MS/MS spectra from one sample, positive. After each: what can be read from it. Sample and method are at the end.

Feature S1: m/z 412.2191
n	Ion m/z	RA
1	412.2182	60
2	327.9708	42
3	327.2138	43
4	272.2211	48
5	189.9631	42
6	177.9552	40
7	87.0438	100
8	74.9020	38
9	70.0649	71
Likely formula C18H29N5O6 ([M+H]+, ion C18H30N5O6+). Class: Polypeptides. This scan alone may not settle the call. The spectrum may be mixed. Retention 9.6 min. CE 35.
Structure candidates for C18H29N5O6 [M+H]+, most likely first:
- 10% CC(NC(=O)C1CCCN1C(=O)CNC(=O)C(C)NC(=O)C1CCCN1)C(=O)O (in silico)
- 90% none of these
Peak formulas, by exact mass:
- 70.0649 = C4H8N+
- 87.0438 = C4H7O2+
- 272.2211 = C15H30NO3+
- 327.2138 = C16H29N3O4+•
- 412.2182 = precursor

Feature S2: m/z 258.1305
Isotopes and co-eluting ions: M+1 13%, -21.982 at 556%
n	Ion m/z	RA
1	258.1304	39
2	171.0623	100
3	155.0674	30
The ion is C10H21NNaO5+. This scan alone may not settle the call. Retention 9.5 min. CE 35.
Peak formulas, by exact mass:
- 155.0674 = C6H12NaO3+
- 171.0623 = C6H12NaO4+
- 258.1304 = precursor

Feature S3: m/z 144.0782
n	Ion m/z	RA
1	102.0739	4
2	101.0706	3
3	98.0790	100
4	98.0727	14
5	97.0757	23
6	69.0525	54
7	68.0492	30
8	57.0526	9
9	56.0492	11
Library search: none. No confident formula. The spectrum may be mixed. Retention 9.5 min. CE 35.

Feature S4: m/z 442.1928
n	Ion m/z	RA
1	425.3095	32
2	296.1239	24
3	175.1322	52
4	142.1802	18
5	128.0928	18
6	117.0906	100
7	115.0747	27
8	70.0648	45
Likely formula C18H27N5O8 ([M+H]+, ion C18H28N5O8+). The spectrum may be mixed. Retention 9.4 min. CE 35.
Structure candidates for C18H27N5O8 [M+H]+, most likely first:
- 13% NC(=O)CCC(NC(=O)C1CCCN1C(=O)C(CO)NC(=O)C1CCC(=O)N1)C(=O)O (in silico)
- 87% none of these
Peak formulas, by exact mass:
- 70.0648 = C4H8N+
- 115.0747 = C6H11O2+
- 117.0906 = C6H13O2+
- 175.1322 = C9H19O3+
- 296.1239 = C13H18N3O5+

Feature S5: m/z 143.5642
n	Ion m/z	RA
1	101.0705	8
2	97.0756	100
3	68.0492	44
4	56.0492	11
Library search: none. No confident formula. The spectrum may be mixed. Retention 9.5 min. CE 35.

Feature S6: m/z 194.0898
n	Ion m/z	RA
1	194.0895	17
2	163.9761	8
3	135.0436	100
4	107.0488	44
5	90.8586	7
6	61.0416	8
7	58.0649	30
Ion formula probably C7H13N3NaO2+. The spectrum may be mixed. Retention 9.4 min. CE 35.

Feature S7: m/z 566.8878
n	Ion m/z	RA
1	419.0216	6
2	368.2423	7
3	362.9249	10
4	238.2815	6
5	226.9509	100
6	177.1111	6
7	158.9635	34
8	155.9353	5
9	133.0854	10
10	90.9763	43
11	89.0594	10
Reads as inorganic or metal-containing ion. Retention 9.4 min. CE 35.

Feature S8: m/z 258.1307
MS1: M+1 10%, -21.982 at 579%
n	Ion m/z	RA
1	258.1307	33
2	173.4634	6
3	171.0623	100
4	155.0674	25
Ion formula probably C10H21NNaO5+. Retention 9.6 min. CE 35.
Peak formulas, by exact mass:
- 155.0674 = C6H12NaO3+
- 171.0623 = C6H12NaO4+
- 258.1307 = precursor

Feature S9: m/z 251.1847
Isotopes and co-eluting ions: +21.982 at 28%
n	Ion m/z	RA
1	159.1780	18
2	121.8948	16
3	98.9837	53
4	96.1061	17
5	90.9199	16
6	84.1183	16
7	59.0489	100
The ion is C12H27O5+. This scan alone may not settle the call. Much of the strong signal is not assigned to this ion. Retention 9.6 min. CE 35.

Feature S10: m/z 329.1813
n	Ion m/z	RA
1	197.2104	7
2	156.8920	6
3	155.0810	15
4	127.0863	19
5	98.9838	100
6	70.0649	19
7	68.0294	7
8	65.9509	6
The ion is C14H25N4O5+. This scan alone may not settle the call. Much of the strong signal is not assigned to this ion. The spectrum may be mixed. Retention 9.4 min. CE 35.

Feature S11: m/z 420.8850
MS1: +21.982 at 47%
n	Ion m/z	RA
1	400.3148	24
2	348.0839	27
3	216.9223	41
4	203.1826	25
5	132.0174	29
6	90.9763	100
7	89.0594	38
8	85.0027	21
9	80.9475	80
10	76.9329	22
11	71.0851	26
Reads as inorganic or metal-containing ion. This scan alone may not settle the call. Retention 9.6 min. CE 35.

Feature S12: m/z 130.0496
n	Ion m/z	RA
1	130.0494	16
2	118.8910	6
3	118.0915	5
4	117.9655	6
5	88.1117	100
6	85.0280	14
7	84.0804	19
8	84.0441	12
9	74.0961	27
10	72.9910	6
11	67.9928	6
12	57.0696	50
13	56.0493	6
Likely formula C5H7NO3 ([M+H]+, ion C5H8NO3+). The spectrum may be mixed. Retention 9.6 min. CE 35.

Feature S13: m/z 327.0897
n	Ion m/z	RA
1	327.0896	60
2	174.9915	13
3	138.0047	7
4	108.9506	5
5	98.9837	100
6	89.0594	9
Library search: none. Tentative formulas, best first: C12H21N2NaO3PS+ (score 0.37, explains 88%). The spectrum may be mixed. Retention 9.5 min. CE 35.

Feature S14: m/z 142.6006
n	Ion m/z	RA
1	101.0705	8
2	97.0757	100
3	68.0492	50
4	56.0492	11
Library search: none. No confident formula. The spectrum may be mixed. Retention 9.5 min. CE 35.

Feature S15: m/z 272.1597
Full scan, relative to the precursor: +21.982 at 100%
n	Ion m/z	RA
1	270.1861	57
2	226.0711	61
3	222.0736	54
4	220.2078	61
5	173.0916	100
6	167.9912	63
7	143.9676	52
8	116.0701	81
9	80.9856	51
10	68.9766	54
Ion formula probably C12H22N3O4+. This scan alone may not settle the call. Much of the strong signal is not assigned to this ion. Retention 9.5 min. CE 35.

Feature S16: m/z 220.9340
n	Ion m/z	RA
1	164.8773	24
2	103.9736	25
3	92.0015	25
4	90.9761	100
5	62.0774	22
Reads as inorganic or metal-containing ion. Retention 9.5 min. CE 35.

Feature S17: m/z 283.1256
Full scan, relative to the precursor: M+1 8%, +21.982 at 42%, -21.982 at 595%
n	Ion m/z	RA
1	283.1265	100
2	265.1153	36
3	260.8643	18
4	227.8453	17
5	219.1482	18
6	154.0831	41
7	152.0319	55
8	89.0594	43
[M+Na]+ of C11H20N2O5; a weak lead is gamma-Glutamylleucine, CC(C)CC(NC(=O)CCC(N)C(=O)O)C(=O)O or something close to it. Class: Carboxylic acids and derivatives. Retention 9.5 min. CE 35.
Structure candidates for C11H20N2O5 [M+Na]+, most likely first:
- 18% gamma-Glutamylleucine, CC(C)CC(NC(=O)CCC(N)C(=O)O)C(=O)O
- 5% 2-[[(4S)-4-amino-4-carboxybutanoyl]amino]hexanoic acid, CCCCC(NC(=O)CCC(N)C(=O)O)C(=O)O
- 3% gamma-Glu-Ile, CCC(C)C(NC(=O)CCC(N)C(=O)O)C(=O)O
- 74% none of these
Peak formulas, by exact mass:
- 89.0594 = C4H9O2+
- 152.0319 = C5H7NNaO3+
- 154.0831 = C6H13NNaO2+
- 265.1153 = C11H18N2NaO4+
- 283.1265 = precursor

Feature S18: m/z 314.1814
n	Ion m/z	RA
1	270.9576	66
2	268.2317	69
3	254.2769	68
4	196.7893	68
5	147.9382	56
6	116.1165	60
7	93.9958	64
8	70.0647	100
The ion is C13H24N5O4+. This scan alone may not settle the call. Much of the strong signal is not assigned to this ion. Retention 9.5 min. CE 35.

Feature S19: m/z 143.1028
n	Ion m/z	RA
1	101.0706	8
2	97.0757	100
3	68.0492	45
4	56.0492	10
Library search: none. No confident formula. The spectrum may be mixed. Retention 9.5 min. CE 35.

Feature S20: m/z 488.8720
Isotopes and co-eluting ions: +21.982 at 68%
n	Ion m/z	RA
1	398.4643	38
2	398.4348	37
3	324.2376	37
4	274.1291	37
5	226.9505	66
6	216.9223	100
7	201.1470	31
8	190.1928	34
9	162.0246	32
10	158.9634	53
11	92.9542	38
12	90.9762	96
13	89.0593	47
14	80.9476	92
Reads as inorganic or metal-containing ion. This scan alone may not settle the call. Retention 9.4 min. CE 35.

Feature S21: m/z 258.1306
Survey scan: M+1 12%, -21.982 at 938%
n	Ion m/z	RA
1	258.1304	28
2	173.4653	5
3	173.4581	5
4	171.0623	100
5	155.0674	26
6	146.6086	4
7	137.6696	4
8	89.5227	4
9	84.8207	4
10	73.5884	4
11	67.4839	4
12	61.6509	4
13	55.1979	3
Ion formula probably C10H21NNaO5+. Retention 9.4 min. CE 35.
Peak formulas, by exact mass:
- 155.0674 = C6H12NaO3+
- 171.0623 = C6H12NaO4+
- 258.1304 = precursor

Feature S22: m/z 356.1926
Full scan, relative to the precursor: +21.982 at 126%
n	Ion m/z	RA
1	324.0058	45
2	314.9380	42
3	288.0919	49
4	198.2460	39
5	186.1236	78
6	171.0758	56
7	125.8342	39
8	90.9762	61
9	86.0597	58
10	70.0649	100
Ion formula probably C15H26N5O5+. This scan alone may not settle the call. Retention 9.7 min. CE 35.
Peak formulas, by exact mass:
- 70.0649 = C4H8N+
- 86.0597 = C4H8NO+
- 171.0758 = C7H11N2O3+
- 186.1236 = C8H16N3O2+

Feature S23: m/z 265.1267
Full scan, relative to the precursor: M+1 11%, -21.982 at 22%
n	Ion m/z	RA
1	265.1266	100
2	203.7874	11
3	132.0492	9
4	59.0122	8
Ion formula probably C10H18N4NaO3+. This scan alone may not settle the call. Retention 9.6 min. CE 35.

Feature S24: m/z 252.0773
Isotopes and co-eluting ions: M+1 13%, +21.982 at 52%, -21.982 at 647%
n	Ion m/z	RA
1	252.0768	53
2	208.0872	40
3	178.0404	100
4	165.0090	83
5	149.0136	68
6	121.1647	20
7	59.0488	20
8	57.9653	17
Tentatively Ergothioneine, C[N+](C)(C)C(Cc1cnc([S-])[nH]1)C(=O)O (C9H15N3O2S, [M+Na]+). Retention 9.7 min. CE 35.
Structure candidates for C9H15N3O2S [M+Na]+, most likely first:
- 50% Ergothioneine, C[N+](C)(C)C(Cc1cnc([S-])[nH]1)C(=O)O
- 50% none of these
Peak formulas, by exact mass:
- 59.0488 = C3H7O+
- 149.0136 = C5H6N2NaS+
- 165.0090 = C5H6N2NaOS+
- 178.0404 = C6H9N3NaS+
- 208.0872 = C8H15N3NaS+
- 252.0768 = precursor

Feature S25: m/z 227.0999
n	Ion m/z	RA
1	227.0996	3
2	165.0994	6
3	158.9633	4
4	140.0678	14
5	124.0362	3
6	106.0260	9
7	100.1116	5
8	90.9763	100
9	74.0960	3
The ion is C8H16N2NaO4+. Another ion of the same compound would help confirm this. Much of the strong signal is not assigned to this ion. The spectrum may be mixed. Retention 9.6 min. CE 35.

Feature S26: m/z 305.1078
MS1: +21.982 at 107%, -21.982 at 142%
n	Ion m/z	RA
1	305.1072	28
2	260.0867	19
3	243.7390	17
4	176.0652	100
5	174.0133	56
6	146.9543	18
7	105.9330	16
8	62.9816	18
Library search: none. Tentative formulas, best first: C12H22N2O3PS+ (score 0.40, explains 57%). Mass differences fit CH3NO to 260.0867, C5H7NO3 to 176.0652. Retention 9.6 min. CE 35.

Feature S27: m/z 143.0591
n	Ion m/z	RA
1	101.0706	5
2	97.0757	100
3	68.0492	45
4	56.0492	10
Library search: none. No confident formula. The spectrum may be mixed. Retention 9.6 min. CE 35.

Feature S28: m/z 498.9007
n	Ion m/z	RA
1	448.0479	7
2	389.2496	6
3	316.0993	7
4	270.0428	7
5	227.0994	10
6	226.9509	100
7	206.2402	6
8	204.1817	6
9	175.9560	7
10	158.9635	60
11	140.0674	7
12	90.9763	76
Probably not a sample metabolite as such: salt cluster ion, C7H3O10F6Na6+. Retention 9.5 min. CE 35.

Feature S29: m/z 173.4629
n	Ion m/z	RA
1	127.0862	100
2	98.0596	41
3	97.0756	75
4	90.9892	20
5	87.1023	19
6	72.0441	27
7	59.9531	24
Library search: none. No confident formula. The spectrum may be mixed. Retention 9.5 min. CE 35.

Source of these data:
Sample origin: Homo sapiens
Acquired on: Obitrap ID-X Tribrid
Sample metadata: method: HILIC, positive ESI, metabolomics; time: 219 days post-mortem; clinical group: deceased body donor; decomposition stage: Skeletonised; material: tibial bone
Data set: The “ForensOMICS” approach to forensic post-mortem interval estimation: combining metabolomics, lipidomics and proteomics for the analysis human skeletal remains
